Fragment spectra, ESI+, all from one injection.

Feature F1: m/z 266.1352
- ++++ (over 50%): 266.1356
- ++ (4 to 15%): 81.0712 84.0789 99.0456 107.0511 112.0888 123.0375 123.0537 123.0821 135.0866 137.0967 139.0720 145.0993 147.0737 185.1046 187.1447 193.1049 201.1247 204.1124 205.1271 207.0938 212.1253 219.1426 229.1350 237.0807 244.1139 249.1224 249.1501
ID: Tentative composition C12H21NNaO4+. This ion alone may not settle the call. Retention 200 s.

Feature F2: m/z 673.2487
- ++++ (over 50%): 181.0493 [C9H9O4+]
- +++ (15 to 50%): 151.0381 [C8H7O3+] 343.1012 [C15H19O9+]
- ++ (4 to 15%): 169.0478 182.0517 199.0609 313.0909 [C14H17O8+] 325.0905 [C15H17O8+] 331.1515 344.1079
ID: Tentative composition C34H41O14+. Likely class: Tannins. Retention 202 s.

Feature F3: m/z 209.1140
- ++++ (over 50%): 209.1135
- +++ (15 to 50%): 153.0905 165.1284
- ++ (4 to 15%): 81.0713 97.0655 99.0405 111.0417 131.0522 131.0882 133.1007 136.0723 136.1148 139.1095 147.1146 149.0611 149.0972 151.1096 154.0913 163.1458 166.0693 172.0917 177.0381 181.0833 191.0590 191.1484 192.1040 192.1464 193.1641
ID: Tentative composition C10H18NaO3+. This scan alone may not settle the call. Retention 203 s.

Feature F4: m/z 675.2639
- ++++ (over 50%): 151.0380 [C8H7O3+]
- +++ (15 to 50%): 181.0506 313.0902 [C14H17O8+]
- ++ (4 to 15%): 137.0594 [C8H9O2+] 152.0406 169.0501 [C8H9O4+] 314.0944 327.1598 [C20H23O4+] 343.1030 [C15H19O9+]
- + (up to 4%): 170.0473 199.0555 221.1131 295.0811 331.1520
ID: [M+H]+ of C34H42O14; a weak lead is COc1cc(CC(CO)C(CO)Cc2ccc(OC3OC(COC(=O)c4ccc(O)c(OC)c4)C(O)C(O)C3O)c(OC)c2)ccc1O or something close to it. Retention 203 s.
Structure candidates for C34H42O14 [M+H]+, most likely first: COc1cc(CC(CO)C(CO)Cc2ccc(OC3OC(COC(=O)c4ccc(O)c(OC)c4)C(O)C(O)C3O)c(OC)c2)ccc1O, p=0.41; none of these, p=0.59

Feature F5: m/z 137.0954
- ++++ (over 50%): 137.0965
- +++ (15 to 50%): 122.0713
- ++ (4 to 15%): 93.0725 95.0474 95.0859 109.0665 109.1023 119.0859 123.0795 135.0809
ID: Likely formula C9H12O ([M+H]+, ion C9H13O+). Retention 204 s.

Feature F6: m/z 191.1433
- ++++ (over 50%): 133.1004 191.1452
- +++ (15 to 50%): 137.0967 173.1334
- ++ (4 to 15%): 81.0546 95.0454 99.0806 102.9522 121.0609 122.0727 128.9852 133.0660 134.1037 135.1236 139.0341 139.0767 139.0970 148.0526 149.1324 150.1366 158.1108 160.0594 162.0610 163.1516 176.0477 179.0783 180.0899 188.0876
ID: Losses from the precursor: H2O to 173.1334, C2H2O to 149.1324. Small ions: 149.1324 C11H17+, 133.1004 C10H13+, 99.0806 C6H11O+. Candidate ion formulas, none certain: C13H19O+ (22% of fragment height). Retention 205 s.

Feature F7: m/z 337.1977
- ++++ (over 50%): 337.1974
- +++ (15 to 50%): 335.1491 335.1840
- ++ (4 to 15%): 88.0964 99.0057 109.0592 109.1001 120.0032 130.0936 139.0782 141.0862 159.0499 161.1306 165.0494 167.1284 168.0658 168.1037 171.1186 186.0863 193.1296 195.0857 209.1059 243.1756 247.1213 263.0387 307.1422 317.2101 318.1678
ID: Tentative composition C15H25N6O3+. This scan alone may not settle the call. Retention 205 s.

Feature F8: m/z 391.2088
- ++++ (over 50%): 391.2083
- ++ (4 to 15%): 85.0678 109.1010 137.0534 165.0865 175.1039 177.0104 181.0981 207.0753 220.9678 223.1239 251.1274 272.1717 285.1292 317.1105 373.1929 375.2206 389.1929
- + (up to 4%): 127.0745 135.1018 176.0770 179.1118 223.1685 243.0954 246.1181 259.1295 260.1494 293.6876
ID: Tentative composition C20H32NaO6+. Retention 207 s.

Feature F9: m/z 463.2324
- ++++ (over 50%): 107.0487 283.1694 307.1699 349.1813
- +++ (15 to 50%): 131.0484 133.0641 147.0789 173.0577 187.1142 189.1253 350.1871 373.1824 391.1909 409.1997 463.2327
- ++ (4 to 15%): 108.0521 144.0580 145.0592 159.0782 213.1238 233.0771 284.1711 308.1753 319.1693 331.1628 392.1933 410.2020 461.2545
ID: The ion is C25H35O8+. This scan alone may not settle the call. Retention 208 s.

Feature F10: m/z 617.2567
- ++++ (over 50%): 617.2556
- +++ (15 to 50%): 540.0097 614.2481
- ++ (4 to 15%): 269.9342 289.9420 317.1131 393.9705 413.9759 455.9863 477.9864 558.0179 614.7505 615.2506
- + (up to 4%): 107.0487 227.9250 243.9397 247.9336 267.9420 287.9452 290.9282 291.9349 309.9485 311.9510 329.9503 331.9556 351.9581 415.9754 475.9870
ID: Tentative composition C30H42NaO12+. This scan alone may not settle the call. Retention 208 s.

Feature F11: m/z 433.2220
- ++++ (over 50%): 307.1686 [C21H23O2+]
- +++ (15 to 50%): 107.0485 [C7H7O+] 131.0470 187.1111 [C13H15O+] 308.1718 349.1772 361.1807 [C24H25O3+ (loss of H8O4)]
- ++ (4 to 15%): 81.0330 [C5H5O+] 87.0424 115.0368 133.0633 147.0795 [C10H11O+] 149.0560 157.0650 [C11H9O+] 159.0811 [C11H11O+] 173.0578 173.0964 [C12H13O+] 189.1254 203.0683 213.1244 243.1008 [C15H15O3+] 283.1734 [C12H27O7+] 305.1592 [C14H25O7+] 362.1836 379.1902 [C24H27O4+ (loss of 3 H2O)] 433.2278
- + (up to 4%): 267.1415 350.1801
ID: Likely formula C24H32O7 ([M+H]+, ion C24H33O7+). This scan alone may not settle the call. Retention 209 s.

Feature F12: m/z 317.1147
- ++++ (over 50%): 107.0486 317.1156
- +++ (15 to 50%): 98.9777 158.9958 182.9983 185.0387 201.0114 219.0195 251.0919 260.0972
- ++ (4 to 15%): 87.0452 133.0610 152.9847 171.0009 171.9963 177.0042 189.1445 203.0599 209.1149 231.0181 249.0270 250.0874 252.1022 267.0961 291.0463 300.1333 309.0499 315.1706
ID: Tentative composition C19H18NaO3+. This ion alone may not settle the call. Some main peaks are unassigned, so the spectrum may be mixed. Retention 209 s.

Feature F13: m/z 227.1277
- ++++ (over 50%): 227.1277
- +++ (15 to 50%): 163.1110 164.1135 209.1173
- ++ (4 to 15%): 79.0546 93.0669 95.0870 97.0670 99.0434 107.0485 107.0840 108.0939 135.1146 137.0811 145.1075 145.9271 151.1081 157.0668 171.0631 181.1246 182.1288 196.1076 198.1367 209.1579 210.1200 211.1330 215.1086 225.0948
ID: The ion is C12H19O4+. Retention 211 s.

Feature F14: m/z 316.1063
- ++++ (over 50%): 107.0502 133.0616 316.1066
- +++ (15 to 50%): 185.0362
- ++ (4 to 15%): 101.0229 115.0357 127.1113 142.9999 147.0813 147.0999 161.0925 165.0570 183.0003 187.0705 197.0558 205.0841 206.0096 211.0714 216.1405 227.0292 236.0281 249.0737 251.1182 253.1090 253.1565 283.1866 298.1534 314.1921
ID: Small ions: 101.0229 C4H5O3+. Retention 211 s.

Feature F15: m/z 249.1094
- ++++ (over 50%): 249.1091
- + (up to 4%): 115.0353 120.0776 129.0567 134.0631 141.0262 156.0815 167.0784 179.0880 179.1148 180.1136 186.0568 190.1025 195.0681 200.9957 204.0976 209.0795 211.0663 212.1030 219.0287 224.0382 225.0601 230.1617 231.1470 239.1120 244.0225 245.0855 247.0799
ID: Tentative composition C12H18NaO4+. This scan alone may not settle the call. Retention 211 s.

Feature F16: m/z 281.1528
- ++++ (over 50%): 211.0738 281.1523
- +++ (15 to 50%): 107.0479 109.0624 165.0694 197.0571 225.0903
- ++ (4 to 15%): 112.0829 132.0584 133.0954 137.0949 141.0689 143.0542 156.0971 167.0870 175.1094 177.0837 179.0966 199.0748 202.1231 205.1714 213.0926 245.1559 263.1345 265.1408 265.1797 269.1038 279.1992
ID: Tentative composition C19H21O2+. Retention 211 s.

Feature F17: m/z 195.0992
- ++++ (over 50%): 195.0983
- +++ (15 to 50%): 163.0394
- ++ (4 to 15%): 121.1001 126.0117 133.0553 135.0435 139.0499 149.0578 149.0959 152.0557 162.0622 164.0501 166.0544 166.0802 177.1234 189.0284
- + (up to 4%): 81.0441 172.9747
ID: Tentative composition C9H16NaO3+. This scan alone may not settle the call. Retention 212 s.

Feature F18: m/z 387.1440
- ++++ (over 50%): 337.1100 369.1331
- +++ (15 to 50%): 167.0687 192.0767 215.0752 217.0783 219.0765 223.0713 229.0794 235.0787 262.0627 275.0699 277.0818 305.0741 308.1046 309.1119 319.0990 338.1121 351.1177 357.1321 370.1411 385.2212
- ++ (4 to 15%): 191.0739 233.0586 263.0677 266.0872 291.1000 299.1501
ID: Likely formula C21H22O7 ([M+H]+, ion C21H23O7+). Retention 213 s.

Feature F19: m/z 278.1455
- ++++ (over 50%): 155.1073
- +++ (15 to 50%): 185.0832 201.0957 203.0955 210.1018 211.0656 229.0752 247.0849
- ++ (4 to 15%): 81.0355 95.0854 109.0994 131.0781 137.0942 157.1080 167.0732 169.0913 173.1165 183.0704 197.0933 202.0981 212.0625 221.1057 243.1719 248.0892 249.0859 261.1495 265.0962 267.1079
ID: Small ions: 157.1080 C6H13N4O+, 95.0854 C7H11+. Retention 213 s.
